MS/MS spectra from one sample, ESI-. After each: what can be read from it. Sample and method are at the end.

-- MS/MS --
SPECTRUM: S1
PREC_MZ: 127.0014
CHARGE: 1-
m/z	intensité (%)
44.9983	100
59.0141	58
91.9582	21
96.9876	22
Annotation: Reads as salt cluster ion (C3H4O4Na-). RT = 385 s Collision energy 77.

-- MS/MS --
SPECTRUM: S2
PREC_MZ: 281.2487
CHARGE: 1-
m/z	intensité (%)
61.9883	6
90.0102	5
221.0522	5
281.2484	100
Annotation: Composition C18H33O2-; not identified further. RT = 378 s Collision energy 77.

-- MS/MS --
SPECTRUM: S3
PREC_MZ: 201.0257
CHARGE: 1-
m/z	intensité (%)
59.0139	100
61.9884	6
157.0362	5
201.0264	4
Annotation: Tentative formulas, best first: C5H13O4S2- (59% of fragment height). RT = 386 s Collision energy 77.

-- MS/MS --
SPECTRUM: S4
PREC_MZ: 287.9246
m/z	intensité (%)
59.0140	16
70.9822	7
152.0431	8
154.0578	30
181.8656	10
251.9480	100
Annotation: Mass differences fit HCl to 251.9480. RT = 379 s Collision energy 77.

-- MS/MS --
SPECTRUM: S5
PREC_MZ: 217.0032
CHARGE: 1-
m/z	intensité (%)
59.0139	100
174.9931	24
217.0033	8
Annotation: Tentative formulas, best first: C4H11O6P2- (78% of fragment height). Mass differences fit C2H2O to 174.9931. RT = 384 s Collision energy 77.

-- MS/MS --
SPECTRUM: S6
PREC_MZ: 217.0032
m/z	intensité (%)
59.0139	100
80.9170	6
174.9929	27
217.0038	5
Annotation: Tentative formulas, best first: C4H11O6P2- (64% of fragment height); C5H5N4O4S- (64% of fragment height). Mass differences fit C2H2O to 174.9929. RT = 377 s Collision energy 77.

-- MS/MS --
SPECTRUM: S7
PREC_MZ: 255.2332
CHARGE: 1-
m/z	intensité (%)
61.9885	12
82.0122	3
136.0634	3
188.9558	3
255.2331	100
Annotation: Composition C16H31O2-; not identified further. RT = 379 s Collision energy 77.

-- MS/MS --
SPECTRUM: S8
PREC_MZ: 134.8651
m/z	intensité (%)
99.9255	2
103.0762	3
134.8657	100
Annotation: Reads as inorganic or metal-containing ion. A better scan would help confirm this. The spectrum may be mixed. RT = 387 s Collision energy 77.

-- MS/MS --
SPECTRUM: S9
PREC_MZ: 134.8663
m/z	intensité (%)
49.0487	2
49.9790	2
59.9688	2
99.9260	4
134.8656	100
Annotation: Reads as inorganic or metal-containing ion. The spectrum may be mixed. RT = 387 s Collision energy 77.

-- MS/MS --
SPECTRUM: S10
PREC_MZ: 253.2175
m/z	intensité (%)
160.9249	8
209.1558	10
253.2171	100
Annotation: Ion C16H29O2-, likely [M-H]- of C16H30O2; structure open. A better scan would help confirm this. RT = 379 s Collision energy 77.
Assigned peaks: 209.1558 C13H21O2- loss of C3H8; 253.2171 C16H29O2- precursor

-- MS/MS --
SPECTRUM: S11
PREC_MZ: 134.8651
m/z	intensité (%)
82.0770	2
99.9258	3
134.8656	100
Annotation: Reads as inorganic or metal-containing ion. A better scan would help confirm this. The spectrum may be mixed. RT = 382 s Collision energy 77.

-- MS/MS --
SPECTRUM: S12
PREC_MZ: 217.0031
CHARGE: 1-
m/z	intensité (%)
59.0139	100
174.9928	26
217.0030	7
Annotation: Tentative formulas, best first: C4H11O6P2- (77% of fragment height). Mass differences fit C2H2O to 174.9928. RT = 387 s Collision energy 77.

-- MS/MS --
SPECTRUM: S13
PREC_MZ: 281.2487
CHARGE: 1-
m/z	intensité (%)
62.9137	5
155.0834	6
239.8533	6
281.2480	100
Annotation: Composition C18H33O2-; not identified further. RT = 385 s Collision energy 77.

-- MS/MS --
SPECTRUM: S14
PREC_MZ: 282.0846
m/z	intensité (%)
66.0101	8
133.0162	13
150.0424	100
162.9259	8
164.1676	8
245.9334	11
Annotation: [M-H]- of C10H13N5O5, probably Guanosine, Nc1nc2c(ncn2C2OC(CO)C(O)C2O)c(=O)[nH]1. The spectrum may be mixed. RT = 379 s Collision energy 77.
Assigned peaks: 150.0424 C5H4N5O- from *n1cnc2c(=O)[nH]c(N)nc21
Ranked candidates for C10H13N5O5 [M-H]-: Guanosine, Nc1nc2c(ncn2C2OC(CO)C(O)C2O)c(=O)[nH]1 (0.81); something else (0.19)

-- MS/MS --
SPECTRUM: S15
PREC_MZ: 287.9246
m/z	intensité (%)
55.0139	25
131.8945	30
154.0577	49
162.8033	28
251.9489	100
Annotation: Reads as inorganic or metal-containing ion. RT = 383 s Collision energy 77.

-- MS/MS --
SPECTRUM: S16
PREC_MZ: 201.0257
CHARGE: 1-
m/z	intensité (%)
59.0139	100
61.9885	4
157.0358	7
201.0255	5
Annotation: Tentative formulas, best first: C5H13O4S2- (66% of fragment height). RT = 383 s Collision energy 77.

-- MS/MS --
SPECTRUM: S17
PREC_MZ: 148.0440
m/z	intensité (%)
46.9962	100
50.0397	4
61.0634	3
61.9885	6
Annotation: Tentatively Methionine, CSCCC(N)C(=O)O (C5H11NO2S, [M-H]-). RT = 382 s Collision energy 77.
Assigned peaks: 46.9962 CH3S-
Ranked candidates for C5H11NO2S [M-H]-: Methionine, CSCCC(N)C(=O)O (0.60); something else (0.40)

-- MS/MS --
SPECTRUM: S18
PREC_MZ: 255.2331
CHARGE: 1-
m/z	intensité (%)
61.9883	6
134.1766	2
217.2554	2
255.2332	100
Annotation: Composition C16H31O2-; not identified further. RT = 382 s Collision energy 77.

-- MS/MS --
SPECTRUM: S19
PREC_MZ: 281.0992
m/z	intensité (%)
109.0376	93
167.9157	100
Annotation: Ion formula probably C9H17N2O8-. A better scan would help confirm this. The spectrum may be mixed. RT = 381 s Collision energy 77.

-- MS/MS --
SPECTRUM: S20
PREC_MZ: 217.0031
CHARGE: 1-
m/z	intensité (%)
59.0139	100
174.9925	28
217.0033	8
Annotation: Mass differences fit C2H2O to 174.9925. RT = 380 s Collision energy 77.

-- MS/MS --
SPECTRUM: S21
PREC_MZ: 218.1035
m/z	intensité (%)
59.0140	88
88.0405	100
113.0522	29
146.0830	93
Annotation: [M-H]- of C9H17NO5, probably pantothenic acid, CC(C)(CO)C(O)C(=O)NCCC(=O)O. RT = 382 s Collision energy 77.
Assigned peaks: 59.0140 C2H3O2- acetate or sugar cross-ring ion; 88.0405 C3H6NO2-; 146.0830 C6H12NO3- from *NC(=O)C(O)C(C)(C)CO
Ranked candidates for C9H17NO5 [M-H]-: pantothenic acid, CC(C)(CO)C(O)C(=O)NCCC(=O)O (0.88); something else (0.12)

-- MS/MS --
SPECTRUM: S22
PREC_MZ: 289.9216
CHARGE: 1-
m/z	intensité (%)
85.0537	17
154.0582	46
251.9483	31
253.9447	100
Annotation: Reads as inorganic or metal-containing ion. RT = 381 s Collision energy 77.

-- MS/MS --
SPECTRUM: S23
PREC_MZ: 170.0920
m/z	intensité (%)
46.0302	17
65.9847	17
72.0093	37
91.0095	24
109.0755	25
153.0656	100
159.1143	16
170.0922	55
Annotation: Mass differences fit NH3 to 153.0656. RT = 383 s Collision energy 77.

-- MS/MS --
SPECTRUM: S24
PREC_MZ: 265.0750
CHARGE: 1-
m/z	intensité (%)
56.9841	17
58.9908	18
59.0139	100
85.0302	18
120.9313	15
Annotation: Ion formula probably C10H17O6S-. RT = 383 s Collision energy 77.
Assigned peaks: 59.0139 C2H3O2-; 85.0302 C4H5O2-

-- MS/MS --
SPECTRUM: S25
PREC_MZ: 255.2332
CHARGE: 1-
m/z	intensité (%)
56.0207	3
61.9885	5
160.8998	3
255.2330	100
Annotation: Composition C16H31O2-; not identified further. RT = 386 s Collision energy 77.

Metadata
Source: Escherichia coli
Acquired on: Thermo Orbitrap Exploris 240
Preparation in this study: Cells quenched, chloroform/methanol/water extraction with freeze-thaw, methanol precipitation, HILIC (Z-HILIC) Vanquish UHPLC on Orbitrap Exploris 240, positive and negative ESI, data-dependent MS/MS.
Sample: material: bacterial cell pellet; time: 4 h; dose: 4x MIC; strain: clinical isolate
Project: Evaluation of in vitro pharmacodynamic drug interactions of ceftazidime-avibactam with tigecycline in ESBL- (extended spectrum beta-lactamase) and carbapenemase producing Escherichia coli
